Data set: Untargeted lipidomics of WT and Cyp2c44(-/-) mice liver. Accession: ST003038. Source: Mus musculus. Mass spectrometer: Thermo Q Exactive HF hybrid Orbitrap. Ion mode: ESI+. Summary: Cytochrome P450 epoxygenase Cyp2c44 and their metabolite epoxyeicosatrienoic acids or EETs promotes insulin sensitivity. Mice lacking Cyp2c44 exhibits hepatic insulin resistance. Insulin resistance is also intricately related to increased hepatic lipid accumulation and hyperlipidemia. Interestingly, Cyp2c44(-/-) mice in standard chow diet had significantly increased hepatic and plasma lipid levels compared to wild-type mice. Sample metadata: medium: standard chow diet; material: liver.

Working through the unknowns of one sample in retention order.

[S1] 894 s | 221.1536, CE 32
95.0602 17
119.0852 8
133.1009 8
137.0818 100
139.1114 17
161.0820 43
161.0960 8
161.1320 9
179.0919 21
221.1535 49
Ion formula C14H21O2+; adduct and structure open. This ion alone may not settle the call. Much of the strong signal is not assigned to this ion. The spectrum may be mixed.

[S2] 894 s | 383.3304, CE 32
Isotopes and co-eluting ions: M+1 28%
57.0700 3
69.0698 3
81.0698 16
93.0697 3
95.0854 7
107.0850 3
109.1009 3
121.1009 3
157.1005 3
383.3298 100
[M+H]+ of C27H42O; a weak lead is 3,5-cholestadien-7-one, CC(C)CCCC(C)C1CCC2C3C(=O)C=C4C=CCCC4(C)C3CCC12C or something close to it.
Annotated peaks: 383.3298 C27H43O+ precursor; 157.1005 C12H13+; 109.1009 C8H13+; 107.0850 C8H11+; 95.0854 C7H11+; 93.0697 C7H9+; 81.0698 C6H9+; 69.0698 C5H9+; 57.0700 C4H9+
Possible structures for C27H42O [M+H]+ (probability): 3,5-cholestadien-7-one, CC(C)CCCC(C)C1CCC2C3C(=O)C=C4C=CCCC4(C)C3CCC12C 0.41; CC(C)CCCC(C)C1CCC2C3=CC=C4CC(=O)CCC4(C)C3CCC21C 0.20; CC(C)CCCC(C)C1CCC2C3=CC(=O)C4CC=CCC4(C)C3CCC21C 0.06; not listed 0.33

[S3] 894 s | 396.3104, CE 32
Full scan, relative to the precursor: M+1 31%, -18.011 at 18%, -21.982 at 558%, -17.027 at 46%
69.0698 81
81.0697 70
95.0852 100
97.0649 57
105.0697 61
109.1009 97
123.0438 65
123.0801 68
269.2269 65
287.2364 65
Tentative composition C23H42NO4+.
Annotated peaks: 287.2364 C20H31O+ (loss of C3H11NO3); 269.2269 C20H29+ (loss of C3H13NO4); 123.0438 C7H7O2+; 109.1009 C8H13+; 105.0697 C8H9+; 97.0649 C6H9O+; 95.0852 C7H11+; 81.0697 C6H9+; 69.0698 C5H9+

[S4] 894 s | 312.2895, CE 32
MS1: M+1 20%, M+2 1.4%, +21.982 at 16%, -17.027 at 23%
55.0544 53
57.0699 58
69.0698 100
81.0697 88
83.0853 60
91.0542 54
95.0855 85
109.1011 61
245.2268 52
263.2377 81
Tentatively the lipid FA 18:2 methyl ester (C19H34O2, [M+NH4]+).
Annotated peaks: 263.2377 C18H31O+ (loss of CH7NO); 245.2268 C18H29+ (loss of CH9NO2); 109.1011 C8H13+; 95.0855 C7H11+; 91.0542 C7H7+; 83.0853 C6H11+; 81.0697 C6H9+; 69.0698 C5H9+; 57.0699 C4H9+; 55.0544 C4H7+

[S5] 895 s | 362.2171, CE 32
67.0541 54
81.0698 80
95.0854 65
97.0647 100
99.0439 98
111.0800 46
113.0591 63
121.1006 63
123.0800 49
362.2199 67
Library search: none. Ranked ion formulas (unconfirmed): C17H32NO7+ (score 0.92, explains 96%). Assuming C17H32NO7+: peaks explained: 113.0591 C6H9O2+, 111.0800 C7H11O+, 99.0439 C5H7O2+, 97.0647 C6H9O+, 95.0854 C7H11+, 81.0698 C6H9+, 67.0541 C5H7+. The spectrum may be mixed.

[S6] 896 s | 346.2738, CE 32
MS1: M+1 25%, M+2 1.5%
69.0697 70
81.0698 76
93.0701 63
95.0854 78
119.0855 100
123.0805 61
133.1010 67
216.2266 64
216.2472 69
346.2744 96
Tentative composition C22H36NO2+.
Annotated peaks: 346.2744 C22H36NO2+ precursor; 133.1010 C10H13+; 119.0855 C9H11+; 95.0854 C7H11+; 93.0701 C7H9+; 81.0698 C6H9+; 69.0697 C5H9+

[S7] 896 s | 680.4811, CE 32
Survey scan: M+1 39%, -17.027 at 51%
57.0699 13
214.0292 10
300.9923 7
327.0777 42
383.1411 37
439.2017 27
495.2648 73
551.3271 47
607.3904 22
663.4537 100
[M+NH4]+ of C42H63O4P; probably Tris(2,4-di-tert-butylphenyl)phosphate, CC(C)(C)c1ccc(OP(=O)(Oc2ccc(C(C)(C)C)cc2C(C)(C)C)Oc2ccc(C(C)(C)C)cc2C(C)(C)C)c(C(C)(C)C)c1 or a near isomer.
Annotated peaks: 663.4537 C42H64O4P+ (loss of NH3); 607.3904 C38H56O4P+ (loss of C4H11N); 551.3271 C34H48O4P+ (loss of C8H19N); 495.2648 C30H40O4P+ (loss of C12H27N); 439.2017 C26H32O4P+; 383.1411 C22H24O4P+; 327.0777 C18H16O4P+; 57.0699 C4H9+
Possible structures for C42H63O4P [M+NH4]+ (probability): Tris(2,4-di-tert-butylphenyl)phosphate, CC(C)(C)c1ccc(OP(=O)(Oc2ccc(C(C)(C)C)cc2C(C)(C)C)Oc2ccc(C(C)(C)C)cc2C(C)(C)C)c(C(C)(C)C)c1 0.36; not listed 0.64

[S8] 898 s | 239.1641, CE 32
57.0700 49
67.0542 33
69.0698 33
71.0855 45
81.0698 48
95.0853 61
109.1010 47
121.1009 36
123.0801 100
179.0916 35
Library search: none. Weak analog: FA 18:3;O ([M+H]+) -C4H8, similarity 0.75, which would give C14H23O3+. Ranked ion formulas (unconfirmed): C14H23O3+ (score 0.85, explains 87%). Top candidate: [M+H]+ of C14H22O3. Assuming C14H23O3+: assigned ions: 109.1010 C8H13+, 95.0853 C7H11+, 81.0698 C6H9+, 71.0855 C5H11+, 69.0698 C5H9+, 67.0542 C5H7+, 57.0700 C4H9+. The spectrum may be mixed.

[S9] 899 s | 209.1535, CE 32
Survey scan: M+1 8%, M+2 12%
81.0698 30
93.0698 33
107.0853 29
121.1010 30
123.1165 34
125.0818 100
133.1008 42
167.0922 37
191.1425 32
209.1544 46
Ion formula C13H21O2+; adduct and structure open.
Annotated peaks: 209.1544 C13H21O2+ precursor; 191.1425 C13H19O+ (loss of H2O); 133.1008 C10H13+ (loss of C3H8O2); 107.0853 C8H11+ (loss of C5H10O2); 93.0698 C7H9+ (loss of C6H12O2); 81.0698 C6H9+ (loss of C7H12O2)

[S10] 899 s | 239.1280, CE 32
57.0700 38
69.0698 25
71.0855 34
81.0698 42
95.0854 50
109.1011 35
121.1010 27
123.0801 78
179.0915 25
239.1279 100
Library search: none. Ranked ion formulas (unconfirmed): C13H19O4+ (score 0.93, explains 91%). Assuming C13H19O4+: peaks explained: 109.1011 C8H13+, 95.0854 C7H11+, 81.0698 C6H9+, 71.0855 C5H11+, 69.0698 C5H9+, 57.0700 C4H9+. The spectrum may be mixed.
